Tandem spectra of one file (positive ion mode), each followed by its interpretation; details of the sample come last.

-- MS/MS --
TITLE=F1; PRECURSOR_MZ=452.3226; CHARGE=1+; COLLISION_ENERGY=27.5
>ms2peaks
89.0603,1.00 (C4H9O2+)
163.1330,0.77 (C8H19O3+)
145.1225,0.61 (C8H17O2+)
155.0704,0.56 (C8H11O3+)
133.0862,0.43 (C6H13O3+)
317.1960,0.26
239.1490,0.23 (C10H23O6+)
217.1072,0.20 (C10H17O5+)
107.0708,0.16 (C4H11O3+)
157.0862,0.15 (C8H13O3+)
149.1176,0.14 (C7H17O3+)
101.0966,0.13 (C6H13O+)
57.0707,0.12 (C4H9+)
111.0444,0.12 (C6H7O2+)
255.1595,0.11
173.0811,0.10 (C8H13O4+)
96.9656,0.07
261.1335,0.07
Likely Bis[2-(2-butoxyethoxy)ethyl] hexandioate, CCCCOCCOCCOC(=O)CCCCC(=O)OCCOCCOCCCC (C22H42O8, [M+NH4]+). Elutes at 947 s.
Possible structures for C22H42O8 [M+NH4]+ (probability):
Bis[2-(2-butoxyethoxy)ethyl] hexandioate, CCCCOCCOCCOC(=O)CCCCC(=O)OCCOCCOCCCC, p=0.72
none of these, p=0.28

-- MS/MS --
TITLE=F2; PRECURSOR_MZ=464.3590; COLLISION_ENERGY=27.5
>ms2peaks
135.1170,1.00
133.0862,0.58
89.0602,0.49
195.1229,0.35 (C8H19O5+)
239.1490,0.34 (C10H23O6+)
191.1796,0.31 (C14H23+)
107.9672,0.29
121.1015,0.28
107.0859,0.24 (C8H11+)
83.0862,0.23 (C6H11+)
95.0860,0.23 (C7H11+)
90.9772,0.19
135.0030,0.19
109.1014,0.17 (C8H13+)
153.1277,0.14 (C10H17O+)
158.9645,0.14
151.0967,0.13 (C6H15O4+)
149.1328,0.13 (C11H17+)
Best ion formula, uncertain: C24H50NO7+. The call may need more than this one scan. Elutes at 947 s.
Possible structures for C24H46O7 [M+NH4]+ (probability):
Tetraethylene glycol di(2-ethylhexanoate), CCCCC(CC)C(=O)OCCOCCOCCOCCOC(=O)C(CC)CCCC, p=0.48
2-[2-[2-(2-octanoyloxyethoxy)ethoxy]ethoxy]ethyl octanoate, CCCCCCCC(=O)OCCOCCOCCOCCOC(=O)CCCCCCC, p=0.03
none of these, p=0.49

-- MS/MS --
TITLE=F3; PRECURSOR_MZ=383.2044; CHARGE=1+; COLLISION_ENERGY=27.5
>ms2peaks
383.2043,1.00 (C18H32NaO7+ (precursor))
327.1416,0.17 (C14H24NaO7+ loss of C4H8)
267.1205,0.07 (C12H20NaO5+)
281.1362,0.04 (C13H22NaO5+)
207.0631,0.01 (C9H12NaO4+)
81.0705,0.01 (C6H9+)
71.0862,0.01 (C5H11+)
95.0860,0.01 (C7H11+)
120.9875,0.01
271.0793,0.01
85.1018,0.01
253.0686,0.01
327.0785,0.01
155.1430,0.01
96.9633,0.01
Likely Tributyl citrate, CCCCOC(=O)CC(O)(CC(=O)OCCCC)C(=O)OCCCC (C18H32O7, [M+Na]+). Likely class: Carboxylic acids and derivatives. Elutes at 947 s.
Possible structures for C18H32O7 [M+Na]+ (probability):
Tributyl citrate, CCCCOC(=O)CC(O)(CC(=O)OCCCC)C(=O)OCCCC, p=0.89
tris(2-methylpropyl) 2-hydroxypropane-1,2,3-tricarboxylate, CC(C)COC(=O)CC(O)(CC(=O)OCC(C)C)C(=O)OCC(C)C, p=0.06
none of these, p=0.05

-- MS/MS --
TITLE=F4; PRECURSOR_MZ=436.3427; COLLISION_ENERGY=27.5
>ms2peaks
149.0235,1.00 (C8H5O3+)
232.9080,0.52
164.9207,0.34
167.0341,0.31 (C8H7O4+)
71.0863,0.26 (C5H11+)
57.0708,0.20 (C4H9+)
209.0810,0.18 (C11H13O4+)
96.9223,0.17
96.9648,0.13
89.0603,0.11
191.0703,0.10 (C11H11O3+)
106.9510,0.07
133.0862,0.05
80.9485,0.04
185.9105,0.04
155.0704,0.04
159.0822,0.04
197.0639,0.03
[M+NH4]+ of C26H42O4; a weak lead is Diisononyl phthalate, CC(C)CCCCCCOC(=O)c1ccccc1C(=O)OCCCCCCC(C)C or something close to it. Likely class: Benzene and substituted derivatives. Elutes at 948 s.
Possible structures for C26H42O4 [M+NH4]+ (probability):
Diisononyl phthalate, CC(C)CCCCCCOC(=O)c1ccccc1C(=O)OCCCCCCC(C)C, p=0.26
3-O-pentadecyl 1-O-propyl benzene-1,3-dicarboxylate, CCCCCCCCCCCCCCCOC(=O)c1cccc(C(=O)OCCC)c1, p=0.03
Dinonyl phthalate, CCCCCCCCCOC(=O)c1ccccc1C(=O)OCCCCCCCCC, p=0.03
Octyl decyl phthalate, CCCCCCCCCCOC(=O)c1ccccc1C(=O)OCCCCCCCC, p=0.03
none of these, p=0.65

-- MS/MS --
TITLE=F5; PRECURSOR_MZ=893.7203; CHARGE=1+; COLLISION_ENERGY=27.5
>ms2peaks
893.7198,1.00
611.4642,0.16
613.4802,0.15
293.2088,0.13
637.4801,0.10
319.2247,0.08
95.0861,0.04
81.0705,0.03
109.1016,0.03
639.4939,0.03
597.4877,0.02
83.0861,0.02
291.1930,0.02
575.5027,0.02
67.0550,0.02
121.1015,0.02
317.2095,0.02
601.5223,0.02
Composition C55H98NaO7+; not identified further. Elutes at 951 s.

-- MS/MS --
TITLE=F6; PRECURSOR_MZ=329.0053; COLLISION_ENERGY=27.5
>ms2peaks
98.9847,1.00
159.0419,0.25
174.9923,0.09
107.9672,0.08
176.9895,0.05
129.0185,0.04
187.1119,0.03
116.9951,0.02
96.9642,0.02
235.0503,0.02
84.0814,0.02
Best ion formula, uncertain: C9H19Cl3O4P+. What was isolated is the M+2 isotope of that ion. Elutes at 951 s.

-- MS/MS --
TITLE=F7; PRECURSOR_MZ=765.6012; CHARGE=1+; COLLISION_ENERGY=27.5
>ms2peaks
765.6006,1.00 (C47H82NaO6+ (precursor))
565.4233,0.14 (C35H58NaO4+)
96.9639,0.13
95.0861,0.09 (C7H11+)
81.0705,0.08 (C6H9+)
487.3780,0.08 (C29H52NaO4+)
102.1281,0.08
439.3785,0.07
509.3607,0.06 (C31H50NaO4+)
109.1016,0.06 (C8H13+)
461.3615,0.06 (C27H50NaO4+)
593.4551,0.06 (C37H62NaO4+)
57.0707,0.05 (C4H9+)
123.1172,0.05 (C9H15+)
465.3937,0.05 (C27H54NaO4+)
85.0669,0.04
543.4401,0.04 (C33H60NaO4+)
537.3914,0.04
Best ion formula, uncertain: C47H82NaO6+. Elutes at 951 s.

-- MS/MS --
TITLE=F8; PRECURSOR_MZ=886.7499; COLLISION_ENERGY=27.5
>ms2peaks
95.0861,1.00 (C7H11+)
81.0705,0.97 (C6H9+)
575.5040,0.87 (C37H67O4+)
277.2164,0.82 (C18H29O2+)
109.1016,0.73 (C8H13+)
613.4835,0.70 (C39H65O5+)
135.1170,0.68
121.1015,0.62
67.0550,0.61 (C5H7+)
587.4661,0.52
179.1431,0.42 (C12H19O+)
69.0706,0.41 (C5H9+)
589.4841,0.40 (C37H65O5+)
83.0862,0.39 (C6H11+)
93.0704,0.38 (C7H9+)
123.1172,0.37 (C9H15+)
107.0860,0.35 (C8H11+)
97.1018,0.33 (C7H13+)
Best ion formula, uncertain: C55H100NO7+. Elutes at 952 s.

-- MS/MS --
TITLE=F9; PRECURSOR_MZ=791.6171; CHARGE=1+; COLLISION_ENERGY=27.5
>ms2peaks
791.6162,1.00 (C49H84NaO6+ (precursor))
487.3770,0.15 (C29H52NaO4+)
96.9630,0.14
95.0861,0.09 (C7H11+)
465.3952,0.09 (C29H53O4+)
83.0863,0.08 (C6H11+)
71.0862,0.08 (C5H11+)
57.0706,0.07 (C4H9+)
591.4385,0.07
81.0705,0.07 (C6H9+)
89.0602,0.06
135.1172,0.06
67.0549,0.06 (C5H7+)
509.3614,0.06 (C31H50NaO4+)
109.1016,0.05 (C8H13+)
121.1015,0.05
69.0707,0.05 (C5H9+)
563.4073,0.05 (C35H56NaO4+)
Best ion formula, uncertain: C49H84NaO6+. Elutes at 952 s.

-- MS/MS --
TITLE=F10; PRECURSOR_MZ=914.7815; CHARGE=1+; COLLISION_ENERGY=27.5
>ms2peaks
81.0705,1.00 (C6H9+)
95.0861,0.94 (C7H11+)
601.5190,0.73
109.1016,0.67 (C8H13+)
67.0550,0.66 (C5H7+)
121.1015,0.65
135.1170,0.51
615.4976,0.47
617.5137,0.46
83.0862,0.44 (C6H11+)
69.0706,0.43 (C5H9+)
261.2216,0.42 (C18H29O+)
97.1017,0.38 (C7H13+)
599.5032,0.38
123.1172,0.36 (C9H15+)
93.0704,0.35 (C7H9+)
149.1325,0.32 (C11H17+)
107.0859,0.27 (C8H11+)
Ion C57H104NO7+, likely [M+NH4]+ of C57H100O7; structure open. Likely class: Glycerolipids. Elutes at 952 s.

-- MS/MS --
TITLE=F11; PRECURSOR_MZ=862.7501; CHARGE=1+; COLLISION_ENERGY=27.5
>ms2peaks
95.0861,1.00 (C7H11+)
81.0705,1.00 (C6H9+)
109.1016,0.82 (C8H13+)
563.4672,0.80
83.0862,0.65 (C6H11+)
135.1170,0.59
549.4885,0.59 (C35H65O4+)
575.5034,0.56
121.1015,0.56
547.4726,0.55 (C35H63O4+)
97.1017,0.52 (C7H13+)
69.0706,0.49 (C5H9+)
67.0550,0.49 (C5H7+)
591.4991,0.47 (C37H67O5+)
123.1172,0.42 (C9H15+)
589.4828,0.38
111.1172,0.38 (C8H15+)
71.0863,0.36 (C5H11+)
Ion C53H100NO7+, likely [M+NH4]+ of C53H96O7; structure open. Likely class: Glycerolipids. Elutes at 953 s.

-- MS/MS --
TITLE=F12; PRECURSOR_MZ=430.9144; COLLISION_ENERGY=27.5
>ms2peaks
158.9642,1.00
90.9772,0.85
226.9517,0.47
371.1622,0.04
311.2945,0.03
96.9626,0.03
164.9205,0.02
Likely salt cluster ion: C6H6O12Na7+. Elutes at 954 s.

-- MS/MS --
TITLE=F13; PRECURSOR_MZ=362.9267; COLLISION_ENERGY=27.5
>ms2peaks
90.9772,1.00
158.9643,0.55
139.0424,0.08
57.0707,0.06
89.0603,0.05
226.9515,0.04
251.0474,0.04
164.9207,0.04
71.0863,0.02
Likely salt cluster ion: C5H5O10Na6+. Elutes at 954 s.

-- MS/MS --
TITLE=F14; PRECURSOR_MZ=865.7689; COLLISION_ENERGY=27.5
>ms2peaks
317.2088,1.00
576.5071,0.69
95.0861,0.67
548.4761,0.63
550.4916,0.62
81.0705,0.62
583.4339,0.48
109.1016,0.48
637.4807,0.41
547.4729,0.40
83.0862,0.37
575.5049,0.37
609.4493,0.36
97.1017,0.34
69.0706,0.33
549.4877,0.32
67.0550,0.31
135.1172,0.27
Composition C53H102NO7+; not identified further. What was isolated is the M+1 isotope of that ion. Elutes at 955 s.

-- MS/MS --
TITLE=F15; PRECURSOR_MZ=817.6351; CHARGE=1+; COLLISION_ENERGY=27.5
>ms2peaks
817.6233,1.00
95.0861,0.14 (C7H11+)
81.0705,0.14 (C6H9+)
135.1171,0.11
133.0861,0.09
617.4536,0.09
89.0603,0.09
513.3935,0.08 (C31H54NaO4+)
121.1017,0.08
109.1016,0.07 (C8H13+)
539.4084,0.07 (C33H56NaO4+)
83.0861,0.07 (C6H11+)
537.3906,0.06
57.0707,0.06 (C4H9+)
561.4478,0.06
589.4778,0.06
645.4840,0.06
69.0706,0.06 (C5H9+)
Best ion formula, uncertain: C51H86NaO6+. Elutes at 955 s.

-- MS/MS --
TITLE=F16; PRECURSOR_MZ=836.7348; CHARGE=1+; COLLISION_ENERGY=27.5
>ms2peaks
95.0861,1.00 (C7H11+)
549.4883,0.92 (C35H65O4+)
521.4570,0.81 (C33H61O4+)
563.4675,0.80 (C35H63O5+)
81.0705,0.70 (C6H9+)
83.0862,0.69 (C6H11+)
591.4988,0.63 (C37H67O5+)
97.1017,0.57 (C7H13+)
71.0862,0.56 (C5H11+)
537.4520,0.56 (C33H61O5+)
109.1016,0.53 (C8H13+)
123.1172,0.47 (C9H15+)
69.0706,0.42 (C5H9+)
121.1015,0.39
565.4832,0.39 (C35H65O5+)
67.0550,0.37 (C5H7+)
523.4725,0.36 (C33H63O4+)
619.5302,0.35 (C39H71O5+)
Best ion formula, uncertain: C51H98NO7+. Elutes at 955 s.

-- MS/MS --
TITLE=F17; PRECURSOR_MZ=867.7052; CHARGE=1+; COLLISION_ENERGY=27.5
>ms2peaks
867.7051,1.00 (C53H96NaO7+ (precursor))
585.4491,0.13
611.4651,0.12 (C37H64NaO5+)
293.2088,0.10
321.2403,0.10 (C18H34NaO3+)
319.2247,0.08 (C18H32NaO3+)
613.4800,0.07
587.4650,0.05 (C35H64NaO5+)
81.0705,0.04 (C6H9+)
95.0861,0.04 (C7H11+)
291.1932,0.04
639.4973,0.04 (C39H68NaO5+)
96.9649,0.03
109.1017,0.03 (C8H13+)
641.5119,0.03 (C39H70NaO5+)
67.0550,0.02 (C5H7+)
83.0862,0.02 (C6H11+)
121.1018,0.02
Composition C53H96NaO7+; not identified further. Likely class: Glycerolipids. Elutes at 956 s.

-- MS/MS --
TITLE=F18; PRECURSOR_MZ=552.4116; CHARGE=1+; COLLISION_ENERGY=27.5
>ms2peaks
135.1170,1.00
133.0861,0.67 (C6H13O3+)
89.0603,0.54 (C4H9O2+)
191.1796,0.22 (C14H23+)
95.0861,0.21 (C7H11+)
107.0860,0.20 (C8H11+)
121.1015,0.20
239.1492,0.16 (C10H23O6+)
195.1230,0.16 (C8H19O5+)
96.9652,0.14
177.1126,0.12 (C8H17O4+)
83.0861,0.12 (C6H11+)
496.2691,0.11
109.1016,0.11 (C8H13+)
440.2067,0.09
283.1750,0.08
149.1327,0.08 (C11H17+)
151.0966,0.08 (C6H15O4+)
Best ion formula, uncertain: C28H58NO9+. Elutes at 956 s.

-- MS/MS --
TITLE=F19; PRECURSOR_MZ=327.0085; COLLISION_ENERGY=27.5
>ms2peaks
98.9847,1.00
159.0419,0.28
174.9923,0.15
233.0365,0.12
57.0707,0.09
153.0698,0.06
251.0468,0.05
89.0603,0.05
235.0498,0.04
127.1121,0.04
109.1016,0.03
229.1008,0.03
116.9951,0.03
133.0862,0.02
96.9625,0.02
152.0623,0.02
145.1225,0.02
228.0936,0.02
Best ion formula, uncertain: C9H19Cl3O4P+. The spectrum may be mixed. Elutes at 957 s.

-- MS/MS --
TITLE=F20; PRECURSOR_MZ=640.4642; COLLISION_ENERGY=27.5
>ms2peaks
135.1170,1.00
133.0861,0.63 (C6H13O3+)
89.0603,0.57 (C4H9O2+)
121.1015,0.24
191.1796,0.23 (C14H23+)
107.0860,0.21 (C8H11+)
83.0862,0.21 (C6H11+)
65.9519,0.18
177.1123,0.17 (C8H17O4+)
149.1174,0.12 (C7H17O3+)
149.1326,0.12 (C11H17+)
109.1017,0.11 (C8H13+)
69.0706,0.10 (C5H9+)
283.2631,0.09
283.1751,0.08
239.1490,0.08 (C10H23O6+)
195.1228,0.08 (C8H19O5+)
300.8957,0.07
Best ion formula, uncertain: C32H66NO11+. The call may need more than this one scan. Elutes at 957 s.

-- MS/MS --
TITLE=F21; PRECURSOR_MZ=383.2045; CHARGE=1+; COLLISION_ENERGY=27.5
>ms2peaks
383.2045,1.00 (C18H32NaO7+ (precursor))
327.1417,0.18 (C14H24NaO7+ loss of C4H8)
267.1206,0.08 (C12H20NaO5+)
281.1361,0.04 (C13H22NaO5+)
207.0630,0.01 (C9H12NaO4+)
253.0685,0.01 (C10H14NaO6+)
271.0794,0.01 (C10H16NaO7+)
225.0741,0.01 (C9H14NaO5+)
71.0862,0.01 (C5H11+)
181.0838,0.01 (C8H14NaO3+)
95.0862,0.01
120.9876,0.01
57.0707,0.01
96.9626,0.01
96.9654,0.01
327.1217,0.01
109.1017,0.01
81.0705,0.01
Likely Tributyl citrate, CCCCOC(=O)CC(O)(CC(=O)OCCCC)C(=O)OCCCC (C18H32O7, [M+Na]+). Likely class: Carboxylic acids and derivatives. Elutes at 958 s.
Possible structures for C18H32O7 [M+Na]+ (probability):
Tributyl citrate, CCCCOC(=O)CC(O)(CC(=O)OCCCC)C(=O)OCCCC, p=0.89
tris(2-methylpropyl) 2-hydroxypropane-1,2,3-tricarboxylate, CC(C)COC(=O)CC(O)(CC(=O)OCC(C)C)C(=O)OCC(C)C, p=0.06
none of these, p=0.05

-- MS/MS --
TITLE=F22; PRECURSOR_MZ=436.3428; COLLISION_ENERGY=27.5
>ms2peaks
149.0236,1.00 (C8H5O3+)
232.9077,0.57
71.0863,0.42 (C5H11+)
164.9208,0.42
167.0342,0.37 (C8H7O4+)
209.0812,0.24 (C11H13O4+)
96.9224,0.23
57.0707,0.20 (C4H9+)
191.0707,0.13 (C11H11O3+)
89.0603,0.12
300.8958,0.12
96.9628,0.09
133.0865,0.09
107.9674,0.07
106.9509,0.06
378.8473,0.05
324.2449,0.05
199.0369,0.05
[M+NH4]+ of C26H42O4; a weak lead is Diisononyl phthalate, CC(C)CCCCCCOC(=O)c1ccccc1C(=O)OCCCCCCC(C)C or something close to it. Likely class: Benzene and substituted derivatives. Elutes at 959 s.
Possible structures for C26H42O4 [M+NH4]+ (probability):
Diisononyl phthalate, CC(C)CCCCCCOC(=O)c1ccccc1C(=O)OCCCCCCC(C)C, p=0.27
3-O-pentadecyl 1-O-propyl benzene-1,3-dicarboxylate, CCCCCCCCCCCCCCCOC(=O)c1cccc(C(=O)OCCC)c1, p=0.03
Dinonyl phthalate, CCCCCCCCCOC(=O)c1ccccc1C(=O)OCCCCCCCCC, p=0.03
Octyl decyl phthalate, CCCCCCCCCCOC(=O)c1ccccc1C(=O)OCCCCCCCC, p=0.03
none of these, p=0.64

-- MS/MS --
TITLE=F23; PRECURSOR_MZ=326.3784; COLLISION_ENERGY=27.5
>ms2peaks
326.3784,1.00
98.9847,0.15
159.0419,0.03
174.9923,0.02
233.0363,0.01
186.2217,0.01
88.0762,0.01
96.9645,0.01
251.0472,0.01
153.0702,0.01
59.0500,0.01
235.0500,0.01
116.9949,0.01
Best ion formula, uncertain: C22H48N+. Elutes at 959 s.

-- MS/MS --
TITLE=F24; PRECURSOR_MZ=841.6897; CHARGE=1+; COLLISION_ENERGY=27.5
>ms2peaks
841.6896,1.00 (C51H94NaO7+ (precursor))
321.2404,0.18 (C18H34NaO3+)
585.4496,0.17 (C35H62NaO5+)
293.2090,0.14 (C16H30NaO3+)
559.4342,0.09 (C33H60NaO5+)
613.4810,0.07 (C37H66NaO5+)
641.5120,0.07 (C39H70NaO5+)
319.2246,0.06 (C18H32NaO3+)
95.0861,0.04 (C7H11+)
587.4648,0.04
615.4974,0.04 (C37H68NaO5+)
81.0705,0.03 (C6H9+)
265.1780,0.03 (C14H26NaO3+)
96.9644,0.02
521.4575,0.02
549.4886,0.02
109.1017,0.02 (C8H13+)
69.0707,0.02 (C5H9+)
Best ion formula, uncertain: C51H94NaO7+. Elutes at 960 s.

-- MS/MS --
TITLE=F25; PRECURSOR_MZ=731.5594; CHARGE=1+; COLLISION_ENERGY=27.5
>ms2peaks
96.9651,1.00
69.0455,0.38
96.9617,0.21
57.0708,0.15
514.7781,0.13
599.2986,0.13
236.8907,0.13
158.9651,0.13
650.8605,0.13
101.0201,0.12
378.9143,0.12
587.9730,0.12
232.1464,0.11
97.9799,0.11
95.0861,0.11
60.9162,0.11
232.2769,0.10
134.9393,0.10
Composition C43H80KO6+; not identified further. This ion alone may not settle the call. Some main peaks are unassigned, so the spectrum may be mixed. Elutes at 960 s.

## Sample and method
Sample origin: Homo sapiens
Mass spectrometer: Thermo Q Exactive Orbitrap
Material: adipose tissue
Clinical group: healthy
Extract: hexane phase (neutral lipids)
Sample: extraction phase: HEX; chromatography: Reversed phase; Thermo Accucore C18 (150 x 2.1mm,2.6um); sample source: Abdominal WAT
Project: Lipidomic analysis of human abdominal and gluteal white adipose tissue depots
